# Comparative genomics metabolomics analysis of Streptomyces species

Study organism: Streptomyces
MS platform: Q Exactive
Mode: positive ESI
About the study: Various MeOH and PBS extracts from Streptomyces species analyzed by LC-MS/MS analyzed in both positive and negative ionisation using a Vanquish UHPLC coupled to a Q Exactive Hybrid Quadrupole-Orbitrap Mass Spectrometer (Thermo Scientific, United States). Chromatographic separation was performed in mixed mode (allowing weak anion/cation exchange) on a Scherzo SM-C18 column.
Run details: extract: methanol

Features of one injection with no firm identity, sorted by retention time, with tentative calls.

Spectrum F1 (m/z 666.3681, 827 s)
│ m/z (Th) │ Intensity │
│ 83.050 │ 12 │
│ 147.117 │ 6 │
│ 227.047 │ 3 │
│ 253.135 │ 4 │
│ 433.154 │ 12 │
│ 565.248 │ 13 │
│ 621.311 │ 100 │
Precursor loses C2H7N to 621.311. By mass alone: 147.117 C11H15+, 83.050 C5H7O+.

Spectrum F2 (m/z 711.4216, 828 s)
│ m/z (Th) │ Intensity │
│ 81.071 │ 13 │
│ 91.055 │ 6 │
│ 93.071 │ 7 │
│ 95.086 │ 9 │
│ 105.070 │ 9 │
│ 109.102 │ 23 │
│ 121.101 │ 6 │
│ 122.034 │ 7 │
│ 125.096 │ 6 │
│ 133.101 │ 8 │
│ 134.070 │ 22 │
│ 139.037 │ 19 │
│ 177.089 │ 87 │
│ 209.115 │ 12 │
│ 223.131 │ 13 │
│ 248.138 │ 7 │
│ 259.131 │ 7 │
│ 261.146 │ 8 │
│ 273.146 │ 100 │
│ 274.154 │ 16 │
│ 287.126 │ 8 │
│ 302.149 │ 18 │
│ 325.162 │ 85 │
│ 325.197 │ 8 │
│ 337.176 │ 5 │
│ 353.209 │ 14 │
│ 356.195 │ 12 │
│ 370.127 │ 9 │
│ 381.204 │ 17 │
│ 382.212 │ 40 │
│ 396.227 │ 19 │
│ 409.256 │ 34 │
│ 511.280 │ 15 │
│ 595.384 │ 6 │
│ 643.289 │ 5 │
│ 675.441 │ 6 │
By mass alone: 133.101 C10H13+, 125.096 C8H13O+, 121.101 C9H13+, 109.102 C8H13+, 105.070 C8H9+, 95.086 C7H11+, 93.071 C7H9+, 91.055 C7H7+, 81.071 C6H9+.

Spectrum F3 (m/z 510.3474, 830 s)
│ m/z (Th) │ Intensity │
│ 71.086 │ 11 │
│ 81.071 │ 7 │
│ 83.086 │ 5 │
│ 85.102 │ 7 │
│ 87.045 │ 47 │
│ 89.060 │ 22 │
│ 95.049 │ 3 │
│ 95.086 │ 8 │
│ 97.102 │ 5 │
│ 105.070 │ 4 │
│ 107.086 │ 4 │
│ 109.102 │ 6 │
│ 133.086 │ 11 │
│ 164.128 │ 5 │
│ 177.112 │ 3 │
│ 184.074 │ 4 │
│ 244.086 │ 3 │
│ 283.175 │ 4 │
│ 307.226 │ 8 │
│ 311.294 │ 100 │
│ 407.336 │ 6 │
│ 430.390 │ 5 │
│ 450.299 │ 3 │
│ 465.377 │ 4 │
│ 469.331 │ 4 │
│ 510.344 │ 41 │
By mass alone: 133.086 C6H13O3+, 109.102 C8H13+, 95.086 C7H11+, 89.060 C4H9O2+, 87.045 C4H7O2+, 85.102 C6H13+, 81.071 C6H9+. Possible markers: 89.060 (polyethylene glycol unit). Candidate ion formulas, none certain: C25H54NO5P2+ (score 0.21, explains 80%).

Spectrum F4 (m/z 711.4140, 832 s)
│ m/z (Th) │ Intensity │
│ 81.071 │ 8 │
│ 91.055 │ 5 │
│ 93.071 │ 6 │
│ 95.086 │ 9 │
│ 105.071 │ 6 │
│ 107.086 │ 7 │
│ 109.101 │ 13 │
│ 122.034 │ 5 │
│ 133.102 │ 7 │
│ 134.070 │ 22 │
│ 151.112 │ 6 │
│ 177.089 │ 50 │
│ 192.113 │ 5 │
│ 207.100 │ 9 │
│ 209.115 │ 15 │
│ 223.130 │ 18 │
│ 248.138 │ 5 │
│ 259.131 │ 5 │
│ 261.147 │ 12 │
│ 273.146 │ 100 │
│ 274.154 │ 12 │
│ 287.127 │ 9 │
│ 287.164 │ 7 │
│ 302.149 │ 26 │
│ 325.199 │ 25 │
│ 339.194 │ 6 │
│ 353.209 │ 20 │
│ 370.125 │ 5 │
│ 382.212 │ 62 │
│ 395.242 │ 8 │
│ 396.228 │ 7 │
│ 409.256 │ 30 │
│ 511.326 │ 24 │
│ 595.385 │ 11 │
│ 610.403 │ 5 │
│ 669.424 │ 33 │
By mass alone: 151.112 C10H15O+, 133.102 C10H13+, 109.101 C8H13+, 107.086 C8H11+, 105.071 C8H9+, 95.086 C7H11+, 93.071 C7H9+.

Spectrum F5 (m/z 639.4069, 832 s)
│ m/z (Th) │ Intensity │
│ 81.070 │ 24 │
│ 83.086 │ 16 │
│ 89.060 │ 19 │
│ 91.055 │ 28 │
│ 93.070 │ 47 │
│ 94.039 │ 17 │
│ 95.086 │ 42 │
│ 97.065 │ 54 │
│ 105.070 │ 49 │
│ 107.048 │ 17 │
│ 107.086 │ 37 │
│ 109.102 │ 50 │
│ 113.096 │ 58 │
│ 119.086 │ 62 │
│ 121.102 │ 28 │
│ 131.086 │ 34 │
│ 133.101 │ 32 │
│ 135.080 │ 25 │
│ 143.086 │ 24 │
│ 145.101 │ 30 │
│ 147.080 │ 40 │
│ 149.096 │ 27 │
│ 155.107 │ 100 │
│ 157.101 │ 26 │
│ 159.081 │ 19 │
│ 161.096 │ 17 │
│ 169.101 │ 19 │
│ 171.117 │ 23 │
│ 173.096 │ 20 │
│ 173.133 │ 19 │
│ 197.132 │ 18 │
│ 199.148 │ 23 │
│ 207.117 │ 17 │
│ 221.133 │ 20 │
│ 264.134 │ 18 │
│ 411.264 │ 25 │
By mass alone: 173.133 C13H17+, 171.117 C13H15+, 169.101 C13H13+, 157.101 C12H13+, 155.107 C9H15O2+, 149.096 C10H13O+, 145.101 C11H13+, 143.086 C11H11+, 133.101 C10H13+, 131.086 C10H11+, 121.102 C9H13+, 119.086 C9H11+, 113.096 C7H13O+, 109.102 C8H13+, 107.086 C8H11+, 105.070 C8H9+, 97.065 C6H9O+, 95.086 C7H11+, 93.070 C7H9+, 91.055 C7H7+, 89.060 C4H9O2+, 83.086 C6H11+, 81.070 C6H9+. Possible markers: 91.055 (benzyl or tropylium), 89.060 (polyethylene glycol unit). Candidate ion formulas, none certain: C30H59N2O12+ (score 0.10, explains 96%).

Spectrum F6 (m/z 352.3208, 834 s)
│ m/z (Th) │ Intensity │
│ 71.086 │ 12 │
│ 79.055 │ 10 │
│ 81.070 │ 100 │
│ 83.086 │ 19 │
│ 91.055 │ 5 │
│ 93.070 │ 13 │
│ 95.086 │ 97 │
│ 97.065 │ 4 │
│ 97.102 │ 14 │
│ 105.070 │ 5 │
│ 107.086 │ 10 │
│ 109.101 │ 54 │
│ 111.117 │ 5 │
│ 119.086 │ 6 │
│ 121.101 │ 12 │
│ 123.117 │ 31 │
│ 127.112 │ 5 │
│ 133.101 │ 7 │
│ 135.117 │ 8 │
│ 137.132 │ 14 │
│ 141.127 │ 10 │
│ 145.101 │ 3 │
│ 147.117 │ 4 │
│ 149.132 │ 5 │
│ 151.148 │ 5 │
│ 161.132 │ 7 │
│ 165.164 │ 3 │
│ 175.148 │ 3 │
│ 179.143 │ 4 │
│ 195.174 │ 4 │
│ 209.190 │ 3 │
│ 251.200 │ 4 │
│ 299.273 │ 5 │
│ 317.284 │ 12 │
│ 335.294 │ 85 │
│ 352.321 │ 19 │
A weak lead: FA 22:3, C22H38O2, [M+NH4]+.
Annotated peaks: 71.086: C5H11+; 79.055: C6H7+; 81.070: C6H9+; 83.086: C6H11+; 91.055: C7H7+; 93.070: C7H9+; 95.086: C7H11+; 97.102: C7H13+; 105.070: C8H9+; 107.086: C8H11+; 109.101: C8H13+; 111.117: C8H15+; 119.086: C9H11+; 121.101: C9H13+; 123.117: C9H15+; 127.112: C8H15O+; 133.101: C10H13+; 135.117: C10H15+; 137.132: C10H17+; 141.127: C9H17O+; 147.117: C11H15+; 149.132: C11H17+; 151.148: C11H19+; 161.132: C12H17+; 179.143: C12H19O+; 195.174: C13H23O+; 299.273: C22H35+ (2 H2O + NH3 lost); 317.284: C22H37O+ (H2O + NH3 lost); 335.294: C22H39O2+ (NH3 lost); 352.321: precursor

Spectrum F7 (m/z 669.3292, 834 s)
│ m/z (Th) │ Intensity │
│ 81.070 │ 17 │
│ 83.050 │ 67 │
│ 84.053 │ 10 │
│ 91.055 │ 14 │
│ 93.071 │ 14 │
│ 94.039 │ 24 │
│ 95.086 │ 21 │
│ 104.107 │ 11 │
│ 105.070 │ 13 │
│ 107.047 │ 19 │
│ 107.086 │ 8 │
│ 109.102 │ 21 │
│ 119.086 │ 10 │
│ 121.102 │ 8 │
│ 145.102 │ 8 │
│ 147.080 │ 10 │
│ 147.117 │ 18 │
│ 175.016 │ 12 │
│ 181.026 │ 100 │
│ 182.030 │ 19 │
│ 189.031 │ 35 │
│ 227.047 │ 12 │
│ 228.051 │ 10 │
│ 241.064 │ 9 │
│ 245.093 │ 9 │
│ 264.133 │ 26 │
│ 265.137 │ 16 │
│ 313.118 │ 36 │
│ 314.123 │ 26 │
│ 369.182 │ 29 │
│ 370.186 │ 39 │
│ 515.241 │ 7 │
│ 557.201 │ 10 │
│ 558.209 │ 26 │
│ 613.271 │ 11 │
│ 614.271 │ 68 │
By mass alone: 147.117 C11H15+, 147.080 C10H11O+, 145.102 C11H13+, 121.102 C9H13+, 119.086 C9H11+, 109.102 C8H13+, 107.086 C8H11+, 105.070 C8H9+, 104.107 C5H14NO+, 95.086 C7H11+, 93.071 C7H9+, 91.055 C7H7+, 83.050 C5H7O+, 81.070 C6H9+.

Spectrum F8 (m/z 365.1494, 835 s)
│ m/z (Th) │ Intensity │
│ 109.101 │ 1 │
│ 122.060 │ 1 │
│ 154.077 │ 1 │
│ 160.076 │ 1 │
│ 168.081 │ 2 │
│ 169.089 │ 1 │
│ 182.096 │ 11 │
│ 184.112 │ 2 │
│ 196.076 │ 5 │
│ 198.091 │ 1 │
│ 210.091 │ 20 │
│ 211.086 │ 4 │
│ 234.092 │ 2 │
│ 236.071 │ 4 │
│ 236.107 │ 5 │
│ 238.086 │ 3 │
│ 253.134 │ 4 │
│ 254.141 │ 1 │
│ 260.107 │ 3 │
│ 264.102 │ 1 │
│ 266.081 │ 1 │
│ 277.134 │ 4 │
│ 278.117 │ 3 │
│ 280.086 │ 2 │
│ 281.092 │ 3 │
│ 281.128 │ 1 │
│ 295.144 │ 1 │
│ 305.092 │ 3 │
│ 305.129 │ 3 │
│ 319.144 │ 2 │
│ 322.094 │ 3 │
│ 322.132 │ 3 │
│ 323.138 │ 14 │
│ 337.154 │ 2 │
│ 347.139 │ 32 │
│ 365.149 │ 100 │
Likely formula C21H20N2O4 ([M+H]+, ion C21H21N2O4+).
Annotated peaks: 109.101: C8H13+; 122.060: C7H8NO+; 160.076: C10H10NO+; 168.081: C12H10N+; 182.096: C13H12N+; 184.112: C13H14N+; 196.076: C13H10NO+; 198.091: C13H12NO+; 210.091: C14H12NO+; 211.086: C13H11N2O+; 234.092: C16H12NO+; 236.071: C15H10NO2+; 236.107: C16H14NO+; 238.086: C15H12NO2+; 253.134: C16H17N2O+; 260.107: C18H14NO+; 264.102: C17H14NO2+; 277.134: C18H17N2O+ (C3H4O3 lost); 281.092: C16H13N2O3+ (C5H8O lost); 281.128: C17H17N2O2+ (C4H4O2 lost); 295.144: C18H19N2O2+ (C3H2O2 lost); 305.092: C18H13N2O3+ (C3H8O lost); 305.129: C19H17N2O2+ (C2H4O2 lost); 319.144: C20H19N2O2+ (CH2O2 lost); 337.154: C20H21N2O3+ (CO lost); 347.139: C21H19N2O3+ (H2O lost); 365.149: precursor
